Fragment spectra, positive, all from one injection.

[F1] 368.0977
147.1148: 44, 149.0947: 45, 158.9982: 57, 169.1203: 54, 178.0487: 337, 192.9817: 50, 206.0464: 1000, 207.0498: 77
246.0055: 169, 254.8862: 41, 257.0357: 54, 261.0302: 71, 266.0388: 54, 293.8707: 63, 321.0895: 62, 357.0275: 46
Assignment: Tentative composition C18H15FN5OS+. Retention time: 1.2 min.
Peaks: 266.0388: C14H8N3OS+

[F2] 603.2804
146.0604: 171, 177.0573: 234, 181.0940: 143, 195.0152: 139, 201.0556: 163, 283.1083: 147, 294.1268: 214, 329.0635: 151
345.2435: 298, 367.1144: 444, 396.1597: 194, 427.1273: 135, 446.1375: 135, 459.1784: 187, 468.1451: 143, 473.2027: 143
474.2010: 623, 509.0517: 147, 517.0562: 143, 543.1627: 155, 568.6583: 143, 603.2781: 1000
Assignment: Likely formula C33H38N4O7 ([M+H]+, ion C33H39N4O7+). This scan alone may not settle the call. Retention time: 2.7 min.
Peaks: 146.0604: C9H8NO+; 177.0573: C13H7N+•; 294.1268: C22H16N+; 329.0635: C15H11N3O6+•; 345.2435: C25H31N+•; 367.1144: C19H17N3O5+•; 396.1597: C26H22NO3+; 427.1273: C25H19N2O5+; 473.2027: C23H29N4O7+; 474.2010: C27H28N3O5+; 603.2781: C33H39N4O7+ (precursor)

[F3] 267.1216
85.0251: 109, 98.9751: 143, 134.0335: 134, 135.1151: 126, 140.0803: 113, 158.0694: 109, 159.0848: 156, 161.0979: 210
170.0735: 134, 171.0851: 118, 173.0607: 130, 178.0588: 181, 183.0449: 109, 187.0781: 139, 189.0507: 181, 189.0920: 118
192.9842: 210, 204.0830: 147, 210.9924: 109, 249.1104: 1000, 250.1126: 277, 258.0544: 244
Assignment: The ion is C14H19O5+. This scan alone may not settle the call. Some main peaks are unassigned, so the spectrum may be mixed. Retention time: 2.5 min.

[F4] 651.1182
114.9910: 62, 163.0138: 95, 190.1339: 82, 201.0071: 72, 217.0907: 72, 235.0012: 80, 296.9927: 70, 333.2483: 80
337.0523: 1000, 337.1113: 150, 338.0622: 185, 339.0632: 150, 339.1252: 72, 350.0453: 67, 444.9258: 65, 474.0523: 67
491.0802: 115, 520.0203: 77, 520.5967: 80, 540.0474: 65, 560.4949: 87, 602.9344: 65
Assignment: Tentative composition C26H28NaO18+. This scan alone may not settle the call. Retention time: 1.2 min.
Peaks: 296.9927: C4H9O15+; 337.0523: C13H14NaO9+; 337.1113: C13H21O10+; 338.0622: C15H14O9+•

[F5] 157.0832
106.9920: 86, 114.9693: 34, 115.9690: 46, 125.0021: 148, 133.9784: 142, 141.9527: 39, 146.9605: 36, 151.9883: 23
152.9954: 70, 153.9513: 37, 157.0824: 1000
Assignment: Tentative composition C6H14NaO3+. This ion alone may not settle the call. Retention time: 1.3 min.

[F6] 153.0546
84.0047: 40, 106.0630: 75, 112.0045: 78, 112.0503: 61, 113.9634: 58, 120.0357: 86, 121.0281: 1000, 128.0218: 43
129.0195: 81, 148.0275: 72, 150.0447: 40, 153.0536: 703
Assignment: [M+H]+ of C8H8O3; best candidate, uncertain: Methyl salicylate, COC(=O)c1ccccc1O. Retention time: 2.5 min.
Peaks: 121.0281: C7H5O2+ loss of CH4O; 153.0536: C8H9O3+ (precursor)
Candidates for C8H8O3 [M+H]+, with the chance of each: 0.52 Methyl salicylate, COC(=O)c1ccccc1O; 0.48 none of these

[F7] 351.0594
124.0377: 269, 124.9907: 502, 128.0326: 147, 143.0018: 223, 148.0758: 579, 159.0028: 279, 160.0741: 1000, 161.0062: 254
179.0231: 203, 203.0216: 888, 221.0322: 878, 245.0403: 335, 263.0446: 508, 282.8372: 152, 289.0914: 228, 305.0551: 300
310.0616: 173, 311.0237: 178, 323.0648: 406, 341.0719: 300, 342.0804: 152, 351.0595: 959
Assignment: Precursor loses CO to 323.0648. Retention time: 0.6 min.

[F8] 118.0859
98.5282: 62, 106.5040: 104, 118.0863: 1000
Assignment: Tentative composition C5H12NO2+. This scan alone may not settle the call. Retention time: 2.7 min.

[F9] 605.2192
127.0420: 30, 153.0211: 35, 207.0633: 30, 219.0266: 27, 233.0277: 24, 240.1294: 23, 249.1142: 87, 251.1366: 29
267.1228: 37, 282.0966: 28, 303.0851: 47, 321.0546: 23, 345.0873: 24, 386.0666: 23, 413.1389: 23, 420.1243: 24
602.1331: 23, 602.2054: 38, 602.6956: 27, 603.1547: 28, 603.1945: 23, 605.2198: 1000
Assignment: Tentative composition C28H38NaO13+. This scan alone may not settle the call. Retention time: 2.2 min.

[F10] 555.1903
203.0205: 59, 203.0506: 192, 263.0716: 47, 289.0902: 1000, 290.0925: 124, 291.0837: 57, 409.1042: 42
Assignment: Tentative composition C20H36NaO16+. This ion alone may not settle the call. Retention time: 0.6 min.

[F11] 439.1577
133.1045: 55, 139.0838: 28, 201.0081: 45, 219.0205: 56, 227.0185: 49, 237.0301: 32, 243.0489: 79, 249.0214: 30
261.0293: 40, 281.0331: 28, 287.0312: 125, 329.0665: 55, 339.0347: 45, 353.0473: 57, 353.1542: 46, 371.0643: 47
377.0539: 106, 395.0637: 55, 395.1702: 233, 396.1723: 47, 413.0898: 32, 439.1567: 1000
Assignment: Tentative composition C19H28NaO10+. This ion alone may not settle the call. Retention time: 2.4 min.

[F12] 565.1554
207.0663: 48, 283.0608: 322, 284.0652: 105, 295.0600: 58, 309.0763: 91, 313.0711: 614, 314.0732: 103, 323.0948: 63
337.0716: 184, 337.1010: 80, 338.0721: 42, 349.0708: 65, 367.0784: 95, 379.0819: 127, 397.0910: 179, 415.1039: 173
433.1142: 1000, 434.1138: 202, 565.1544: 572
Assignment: The ion is C26H29O14+. Retention time: 2.2 min.

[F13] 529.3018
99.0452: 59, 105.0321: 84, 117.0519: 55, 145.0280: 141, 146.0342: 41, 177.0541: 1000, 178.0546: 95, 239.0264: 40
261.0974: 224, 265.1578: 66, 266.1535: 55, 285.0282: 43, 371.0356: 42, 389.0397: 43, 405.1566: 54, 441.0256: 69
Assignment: [2M+H]+ of C14H20N2O3; best candidate, uncertain: Feruloylputrescine, COc1cc(C=CC(=O)NCCCCN)ccc1O. This ion alone may not settle the call. Retention time: 1.5 min.
Peaks: 145.0280: C9H5O2+; 177.0541: C10H9O3+; 261.0974: C12H13N4O3+; 265.1578: C19H21O+; 266.1535: C18H20NO+

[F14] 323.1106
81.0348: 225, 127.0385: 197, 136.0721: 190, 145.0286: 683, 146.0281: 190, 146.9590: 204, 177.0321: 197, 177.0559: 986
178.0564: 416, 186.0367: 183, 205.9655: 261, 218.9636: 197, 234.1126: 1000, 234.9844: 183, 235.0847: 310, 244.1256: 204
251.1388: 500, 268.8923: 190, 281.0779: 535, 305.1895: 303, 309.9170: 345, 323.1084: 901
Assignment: Tentative composition C14H20NaO7+. This ion alone may not settle the call. Retention time: 1.2 min.

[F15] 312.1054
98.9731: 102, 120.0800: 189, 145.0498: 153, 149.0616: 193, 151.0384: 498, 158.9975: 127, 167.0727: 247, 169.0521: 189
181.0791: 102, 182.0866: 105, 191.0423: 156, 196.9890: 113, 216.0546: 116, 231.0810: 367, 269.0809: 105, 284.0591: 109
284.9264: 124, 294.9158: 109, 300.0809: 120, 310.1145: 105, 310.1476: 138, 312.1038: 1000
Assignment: Fragments with one fitting formula: 120.0800 C8H10N+. Commonly read as 120.0800 (phenylalanine immonium), though other structures fit. Retention time: 2.3 min.

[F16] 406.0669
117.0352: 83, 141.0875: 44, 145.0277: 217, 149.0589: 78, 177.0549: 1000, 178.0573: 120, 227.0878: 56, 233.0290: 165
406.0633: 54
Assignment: Not annotated. Retention time: 1.7 min.

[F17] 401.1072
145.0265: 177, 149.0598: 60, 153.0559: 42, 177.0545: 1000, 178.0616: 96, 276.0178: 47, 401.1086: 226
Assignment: Tentative composition C17H21O11+. This scan alone may not settle the call. Retention time: 1.8 min.
Peaks: 149.0598: C9H9O2+; 177.0545: C10H9O3+; 401.1086: C17H21O11+ (precursor)

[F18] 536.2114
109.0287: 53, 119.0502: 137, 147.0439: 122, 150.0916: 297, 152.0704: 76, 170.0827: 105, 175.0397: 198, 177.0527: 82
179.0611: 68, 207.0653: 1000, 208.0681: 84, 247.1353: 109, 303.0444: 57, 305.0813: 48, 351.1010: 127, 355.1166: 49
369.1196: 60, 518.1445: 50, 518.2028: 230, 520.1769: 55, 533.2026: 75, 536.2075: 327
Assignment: Likely formula C26H33NO11 ([M+H]+, ion C26H34NO11+). Likely class: Cinnamic acids and derivatives. Retention time: 2.0 min.
Peaks: 109.0287: C6H5O2+; 147.0439: C9H7O2+; 150.0916: C9H12NO+; 152.0704: C8H10NO2+; 175.0397: C10H7O3+; 207.0653: C11H11O4+; 247.1353: C18H17N+•; 355.1166: C20H19O6+; 518.2028: C26H32NO10+ loss of H2O; 536.2075: C26H34NO11+ (precursor)
Candidates for C26H33NO11 [M+H]+, with the chance of each: 0.14 CNCC(O)c1ccc(OC2OC(COC(=O)C=Cc3cc(OC)c(O)c(OC)c3)C(O)C(O)C2O)cc1 (in silico); 0.86 none of these

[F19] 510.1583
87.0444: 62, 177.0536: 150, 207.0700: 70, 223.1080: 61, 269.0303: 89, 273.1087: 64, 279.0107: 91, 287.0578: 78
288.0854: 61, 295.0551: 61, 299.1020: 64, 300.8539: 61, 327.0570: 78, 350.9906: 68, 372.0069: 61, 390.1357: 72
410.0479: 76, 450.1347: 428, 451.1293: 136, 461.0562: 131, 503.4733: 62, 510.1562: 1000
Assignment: The ion is C21H29NNaO12+. This ion alone may not settle the call. Retention time: 1.4 min.

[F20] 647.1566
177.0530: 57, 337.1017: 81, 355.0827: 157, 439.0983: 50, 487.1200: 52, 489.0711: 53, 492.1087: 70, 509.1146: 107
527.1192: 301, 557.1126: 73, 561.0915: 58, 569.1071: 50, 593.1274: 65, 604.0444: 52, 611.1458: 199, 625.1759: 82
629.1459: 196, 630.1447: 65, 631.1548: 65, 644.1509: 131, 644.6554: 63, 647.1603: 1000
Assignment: Tentative composition C28H32NaO16+. This scan alone may not settle the call. Retention time: 1.9 min.

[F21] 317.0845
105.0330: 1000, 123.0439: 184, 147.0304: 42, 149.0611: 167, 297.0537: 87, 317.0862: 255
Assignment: Tentative composition C11H18NaO9+. This ion alone may not settle the call. Retention time: 1.1 min.
Peaks: 105.0330: C7H5O+; 123.0439: C7H7O2+; 317.0862: C11H18NaO9+ (precursor)

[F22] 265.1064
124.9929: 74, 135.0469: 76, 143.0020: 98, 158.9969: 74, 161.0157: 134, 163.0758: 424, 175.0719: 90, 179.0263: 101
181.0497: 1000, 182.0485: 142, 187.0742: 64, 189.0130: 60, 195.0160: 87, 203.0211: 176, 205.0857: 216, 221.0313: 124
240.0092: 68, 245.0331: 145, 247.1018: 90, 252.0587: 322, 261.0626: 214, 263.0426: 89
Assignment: Reads as metal adduct ion. Retention time: 2.3 min.

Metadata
Source: Citrus sinensis
Instrument: maXis 4G
Preparation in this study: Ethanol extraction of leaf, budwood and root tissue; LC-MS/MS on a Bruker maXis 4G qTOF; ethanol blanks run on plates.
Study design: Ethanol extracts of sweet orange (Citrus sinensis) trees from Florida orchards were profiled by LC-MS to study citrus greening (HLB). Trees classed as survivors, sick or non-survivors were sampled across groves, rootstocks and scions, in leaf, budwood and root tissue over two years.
Material: Budwood
Extract: ethanol
Strain: Hamlin scion
Project: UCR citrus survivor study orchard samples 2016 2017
